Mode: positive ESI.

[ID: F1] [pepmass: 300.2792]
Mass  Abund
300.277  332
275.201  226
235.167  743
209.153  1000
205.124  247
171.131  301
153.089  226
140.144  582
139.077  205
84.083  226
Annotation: Low-mass fragments fit 84.083 C5H10N+. Often a marker: 84.083 (lysine or pipecolate immonium); isomers are possible. It comes off at 2.5 min.

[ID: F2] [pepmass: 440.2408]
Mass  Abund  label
440.243  255  C19H39NO8P+ (precursor)
185.077  49
184.075  1000  C5H15NO4P+
125.002  523  C2H6O4P+
104.109  389  C5H14NO+
98.985  99  H4O4P+
95.087  54  C7H11+
86.098  652  C5H12N+
Annotation: A weak lead: PC 11:0, C19H38NO8P, [M+H]+. (p = 0.92). It comes off at 2.5 min.

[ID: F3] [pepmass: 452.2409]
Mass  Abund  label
452.243  196  C20H39NO8P+ (precursor)
434.226  49
184.074  1000  C5H15NO4P+
125.001  598  C2H6O4P+
104.107  315  C5H14NO+
98.986  79  H4O4P+
93.071  78  C7H9+
87.100  62
86.098  727  C5H12N+
81.070  86  C6H9+
Annotation: Ion C20H39NO8P+, likely [M+H]+ of C20H38NO8P; structure open. (p = 0.82). It comes off at 2.5 min.

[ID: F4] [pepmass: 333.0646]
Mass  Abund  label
333.066  1000  C12H14N4NaO4S+ (precursor)
325.778  129
282.125  92
252.010  97
187.125  105
171.017  102
140.018  113  C6H6NOS+
123.118  100
97.064  102  C4H10NaO+
84.082  89  C5H10N+
Annotation: Ion formula C12H14N4NaO4S+; adduct and structure open. This ion alone may not settle the call. (p = 0.97). It comes off at 2.6 min.

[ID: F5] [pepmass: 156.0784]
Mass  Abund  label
156.079  1000  C6H10N3O2+ (precursor)
141.055  463
140.044  90
130.039  64
124.055  202
113.062  164
110.036  100  C4H4N3O+
98.047  108
82.030  215  C4H4NO+
80.051  64  C5H6N+
Annotation: Tentative composition C6H10N3O2+. A better scan would help confirm this. (p = 0.68). It comes off at 2.6 min.
Possible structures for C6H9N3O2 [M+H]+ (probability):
- 4-Amino-2,6-dimethoxypyrimidine, COc1cc(N)nc(OC)n1 32%
- 4,6-dimethoxypyrimidin-2-amine, COc1cc(OC)nc(N)n1 3%
- other 65%

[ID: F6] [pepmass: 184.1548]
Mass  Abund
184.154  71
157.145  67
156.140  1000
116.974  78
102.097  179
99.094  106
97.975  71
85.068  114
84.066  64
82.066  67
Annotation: Likely inorganic or metal-containing ion. A better scan would help confirm this. (p = 0.63). It comes off at 2.6 min.

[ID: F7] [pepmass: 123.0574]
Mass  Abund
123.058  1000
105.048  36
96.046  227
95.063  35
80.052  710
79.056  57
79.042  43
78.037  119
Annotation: Precursor loses HNCO to 80.052, CH3NO to 78.037. Low-mass fragments fit 80.052 C5H6N+, 79.056 C6H7+. It comes off at 2.7 min.

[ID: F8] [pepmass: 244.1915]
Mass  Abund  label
226.179  1000
198.186  258  C12H24NO+
180.177  493  C12H22N+
163.151  316  C12H19+
121.100  312
97.104  270
95.087  284  C7H11+
83.087  991  C6H11+
82.074  233
81.071  402  C6H9+
Annotation: Ion C13H26NO3+, likely [M+H]+ of C13H25NO3; structure open. (p = 0.91). It comes off at 2.7 min.
Possible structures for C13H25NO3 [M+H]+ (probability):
- 13-amino-13-oxotridecanoic acid, NC(=O)CCCCCCCCCCCC(=O)O (in silico) 21%
- other 79%

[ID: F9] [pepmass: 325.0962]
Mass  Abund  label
259.118  130
187.072  111  C7H11N2O4+
170.026  157
156.078  337  C6H10N3O2+
142.064  195  C5H8N3O2+
122.062  1000  C7H8NO+
108.045  237  C6H6NO+
106.066  606  C7H8N+
79.054  177  C6H7+
77.042  114  C3H9S+
Annotation: Ion C13H17N4O4S+, likely [M+H]+ of C13H16N4O4S; structure open. (p = 0.80). It comes off at 2.7 min.

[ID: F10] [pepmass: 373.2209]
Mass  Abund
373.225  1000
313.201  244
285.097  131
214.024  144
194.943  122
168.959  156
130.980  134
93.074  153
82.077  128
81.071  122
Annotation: Precursor loses C2H4O2 to 313.201. Low-mass fragments fit 81.071 C6H9+. It comes off at 2.8 min.

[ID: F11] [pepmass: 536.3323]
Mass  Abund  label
534.318  55
518.324  108
184.074  1000  C5H15NO4P+
125.001  602  C2H6O4P+
104.108  361  C5H14NO+
98.985  64  H4O4P+
86.098  616  C5H12N+
Annotation: Ion C26H51NO8P+, likely [M+H]+ of C26H50NO8P; structure open. (p = 0.99). It comes off at 2.9 min.

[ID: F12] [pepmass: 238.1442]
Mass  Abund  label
238.143  188
179.129  197
178.124  1000  C11H16NO+
149.085  68
148.077  187  C9H10NO+
136.112  245  C9H14N+
109.103  86  C8H13+
109.067  166  C7H9O+
81.072  86  C6H9+
79.055  69  C6H7+
Annotation: Ion C13H20NO3+, likely [M+H]+ of C13H19NO3; structure open. (p = 0.83). It comes off at 2.9 min.

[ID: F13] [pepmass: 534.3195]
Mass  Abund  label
534.325  88  C26H49NO8P+ (precursor)
185.079  52
184.075  1000  C5H15NO4P+
143.012  79  C2H8O5P+
125.002  602  C2H6O4P+
104.109  439  C5H14NO+
98.986  77  H4O4P+
86.099  615  C5H12N+
81.037  62
Annotation: A weak lead: PC 18:2, C26H48NO8P, [M+H]+. (p = 0.69). It comes off at 3.0 min.

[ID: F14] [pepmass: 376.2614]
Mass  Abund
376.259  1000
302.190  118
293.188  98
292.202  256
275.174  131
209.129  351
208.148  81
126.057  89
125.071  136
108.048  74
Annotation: Candidate ion formulas, none certain: C21H34N3O3+ (score 0.67, explains 63%). Top candidate: [M+H]+ of C21H33N3O3. Assuming C21H34N3O3+: peaks explained: 302.190 C17H24N3O2+, 293.188 C16H25N2O3+, 292.202 C16H26N3O2+, 209.129 C11H17N2O2+, 126.057 C6H8NO2+, 125.071 C6H9N2O+. It comes off at 3.1 min.

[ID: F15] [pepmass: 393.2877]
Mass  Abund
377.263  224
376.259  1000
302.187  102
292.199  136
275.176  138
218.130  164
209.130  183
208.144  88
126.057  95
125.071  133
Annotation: Ion formula C21H37N4O3+; adduct and structure open. It comes off at 3.1 min.

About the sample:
The study covers: Mus musculus, Trypanosoma cruzi
Acquired on: maXis
Study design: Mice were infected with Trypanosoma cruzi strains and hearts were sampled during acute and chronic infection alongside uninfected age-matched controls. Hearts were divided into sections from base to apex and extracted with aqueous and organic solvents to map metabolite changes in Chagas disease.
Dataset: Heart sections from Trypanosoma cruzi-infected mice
